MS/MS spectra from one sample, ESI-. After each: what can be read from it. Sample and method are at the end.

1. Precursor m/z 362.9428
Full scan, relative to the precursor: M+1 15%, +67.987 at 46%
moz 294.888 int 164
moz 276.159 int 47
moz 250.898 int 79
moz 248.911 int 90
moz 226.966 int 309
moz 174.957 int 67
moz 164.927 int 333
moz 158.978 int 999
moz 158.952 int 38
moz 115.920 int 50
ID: Reads as inorganic or metal-containing ion. Confidence 0.80. Retention 5.2 min. Collision energy 25.

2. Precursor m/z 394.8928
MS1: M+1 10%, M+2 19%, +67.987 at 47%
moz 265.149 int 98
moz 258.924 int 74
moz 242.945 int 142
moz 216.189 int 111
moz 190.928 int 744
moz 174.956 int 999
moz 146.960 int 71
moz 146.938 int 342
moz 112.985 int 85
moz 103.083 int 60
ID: Reads as inorganic or metal-containing ion. Confidence 0.80. Retention 5.2 min. Collision energy 25.

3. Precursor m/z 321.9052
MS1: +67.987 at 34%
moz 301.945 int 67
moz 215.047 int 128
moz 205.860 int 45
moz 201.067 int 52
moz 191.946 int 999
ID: Reads as inorganic or metal-containing ion. Confidence 0.65. Retention 5.2 min. Collision energy 25.

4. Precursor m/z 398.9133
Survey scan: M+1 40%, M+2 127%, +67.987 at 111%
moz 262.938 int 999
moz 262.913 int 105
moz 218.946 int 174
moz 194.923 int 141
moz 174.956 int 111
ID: Reads as inorganic or metal-containing ion. Confidence 0.80. Retention 5.2 min. Collision energy 25.

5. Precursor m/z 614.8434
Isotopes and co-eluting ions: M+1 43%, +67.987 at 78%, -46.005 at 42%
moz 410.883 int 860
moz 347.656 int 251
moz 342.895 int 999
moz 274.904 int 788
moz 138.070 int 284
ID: Reads as inorganic or metal-containing ion. Confidence 0.65. Retention 5.2 min. Collision energy 25.

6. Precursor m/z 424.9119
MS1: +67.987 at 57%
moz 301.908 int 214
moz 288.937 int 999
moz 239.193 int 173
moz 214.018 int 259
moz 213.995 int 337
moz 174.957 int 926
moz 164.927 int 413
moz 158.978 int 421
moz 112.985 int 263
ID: Reads as inorganic or metal-containing ion. Confidence 0.80. Retention 5.2 min. Collision energy 25.

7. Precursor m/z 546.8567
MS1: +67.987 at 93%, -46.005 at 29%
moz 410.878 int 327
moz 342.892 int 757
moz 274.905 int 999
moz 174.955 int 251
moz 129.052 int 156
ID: Reads as inorganic or metal-containing ion. Confidence 0.80. Retention 5.2 min. Collision energy 25.

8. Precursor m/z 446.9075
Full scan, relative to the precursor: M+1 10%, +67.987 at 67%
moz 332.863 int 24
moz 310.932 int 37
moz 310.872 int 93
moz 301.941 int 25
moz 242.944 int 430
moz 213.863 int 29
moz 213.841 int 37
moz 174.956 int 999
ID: Reads as inorganic or metal-containing ion. Confidence 0.80. Retention 5.2 min. Collision energy 25.

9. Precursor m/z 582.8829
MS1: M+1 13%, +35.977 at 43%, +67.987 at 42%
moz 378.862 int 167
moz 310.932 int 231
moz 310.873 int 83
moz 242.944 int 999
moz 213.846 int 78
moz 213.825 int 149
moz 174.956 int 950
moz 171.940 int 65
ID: Reads as inorganic or metal-containing ion. Confidence 0.80. Retention 5.2 min. Collision energy 25.

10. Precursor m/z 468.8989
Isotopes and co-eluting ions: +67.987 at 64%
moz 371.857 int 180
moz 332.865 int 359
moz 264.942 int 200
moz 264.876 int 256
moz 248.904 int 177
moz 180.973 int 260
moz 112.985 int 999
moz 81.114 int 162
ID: Reads as inorganic or metal-containing ion. Confidence 0.80. Retention 5.2 min. Collision energy 25.

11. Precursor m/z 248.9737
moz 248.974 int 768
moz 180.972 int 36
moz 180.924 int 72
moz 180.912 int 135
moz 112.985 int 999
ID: Reads as inorganic or metal-containing ion. This scan alone may not settle the call. Confidence 0.78. The spectrum may be mixed. Retention 5.2 min. Collision energy 25.

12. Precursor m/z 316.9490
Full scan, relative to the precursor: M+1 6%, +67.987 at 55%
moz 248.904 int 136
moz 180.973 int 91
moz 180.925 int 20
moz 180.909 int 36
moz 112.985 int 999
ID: Reads as inorganic or metal-containing ion. Confidence 0.80. Retention 5.2 min. Collision energy 25.

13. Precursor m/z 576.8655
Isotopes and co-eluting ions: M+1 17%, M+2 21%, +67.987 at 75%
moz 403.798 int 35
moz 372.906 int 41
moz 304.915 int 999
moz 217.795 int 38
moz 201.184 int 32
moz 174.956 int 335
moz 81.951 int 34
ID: Reads as inorganic or metal-containing ion. This scan alone may not settle the call. Confidence 0.78. Retention 5.2 min. Collision energy 25.

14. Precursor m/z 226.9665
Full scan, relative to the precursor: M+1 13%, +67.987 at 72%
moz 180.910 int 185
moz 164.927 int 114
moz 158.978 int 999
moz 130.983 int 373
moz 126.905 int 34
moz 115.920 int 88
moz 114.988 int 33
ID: Reads as inorganic or metal-containing ion. Confidence 0.80. Retention 5.3 min. Collision energy 25.

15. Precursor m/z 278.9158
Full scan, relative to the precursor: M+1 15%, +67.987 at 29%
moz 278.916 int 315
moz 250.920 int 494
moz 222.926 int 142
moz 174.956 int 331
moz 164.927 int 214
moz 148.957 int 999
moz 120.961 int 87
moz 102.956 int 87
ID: Reads as inorganic or metal-containing ion. Confidence 0.80. Retention 5.3 min. Collision energy 25.

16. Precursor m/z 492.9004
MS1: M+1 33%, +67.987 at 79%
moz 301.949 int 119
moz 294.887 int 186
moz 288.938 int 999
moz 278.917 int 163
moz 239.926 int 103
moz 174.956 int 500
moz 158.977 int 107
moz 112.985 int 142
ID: Reads as inorganic or metal-containing ion. Confidence 0.80. Retention 5.3 min. Collision energy 25.

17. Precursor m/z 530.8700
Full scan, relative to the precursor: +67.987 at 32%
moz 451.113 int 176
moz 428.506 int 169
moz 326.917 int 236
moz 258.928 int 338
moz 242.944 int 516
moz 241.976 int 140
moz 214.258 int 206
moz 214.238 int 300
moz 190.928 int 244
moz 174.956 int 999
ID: Reads as inorganic or metal-containing ion. Confidence 0.80. Retention 5.3 min. Collision energy 25.

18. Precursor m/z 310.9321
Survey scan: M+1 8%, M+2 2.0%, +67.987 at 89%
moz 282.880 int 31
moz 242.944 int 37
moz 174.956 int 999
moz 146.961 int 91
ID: Reads as inorganic or metal-containing ion. Confidence 0.80. Retention 5.3 min. Collision energy 25.

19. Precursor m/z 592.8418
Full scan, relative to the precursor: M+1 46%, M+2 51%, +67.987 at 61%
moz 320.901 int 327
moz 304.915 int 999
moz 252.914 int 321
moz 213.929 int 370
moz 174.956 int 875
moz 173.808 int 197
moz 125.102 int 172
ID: Reads as inorganic or metal-containing ion. Confidence 0.80. Retention 5.3 min. Collision energy 25.

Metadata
Organism or sample type: Homo sapiens
Instrument: ABI Sciex 6600 TripleTOF
Material: Cultured cells
Genotype: circLARP2 knockout
Strain: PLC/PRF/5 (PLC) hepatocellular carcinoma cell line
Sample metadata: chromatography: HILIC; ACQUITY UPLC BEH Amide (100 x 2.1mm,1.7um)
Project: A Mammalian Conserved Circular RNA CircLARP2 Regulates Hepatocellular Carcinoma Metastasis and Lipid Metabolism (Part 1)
